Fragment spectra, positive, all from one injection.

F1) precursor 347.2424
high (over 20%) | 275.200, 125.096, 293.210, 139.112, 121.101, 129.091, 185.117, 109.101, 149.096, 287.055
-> Fragments with one fitting formula: 139.112 C9H15O+, 129.091 C7H13O2+, 125.096 C8H13O+, 109.101 C8H13+. It comes off at 3.2 min.

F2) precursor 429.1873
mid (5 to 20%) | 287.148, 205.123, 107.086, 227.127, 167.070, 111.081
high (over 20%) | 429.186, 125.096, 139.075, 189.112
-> Fragments with one fitting formula: 125.096 C8H13O+, 111.081 C7H11O+, 107.086 C8H11+. It comes off at 3.3 min.

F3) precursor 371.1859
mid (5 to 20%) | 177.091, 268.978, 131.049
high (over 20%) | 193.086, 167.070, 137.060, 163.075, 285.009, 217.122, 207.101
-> No confident match or formula. It comes off at 3.3 min.

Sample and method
The study covers: Homo sapiens, Felis catus
Acquired on: qExactive
Preparation in this study: Swabs extracted 2 h in 70% methanol, dried, redissolved in methanol; Vanquish UHPLC C18 Kinetex column, water/acetonitrile with 0.1% formic acid gradient, QExactive positive mode data-dependent MS/MS.
Sample: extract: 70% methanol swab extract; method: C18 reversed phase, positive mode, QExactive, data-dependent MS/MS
Data set: Fermentation Festival Samples GNPS
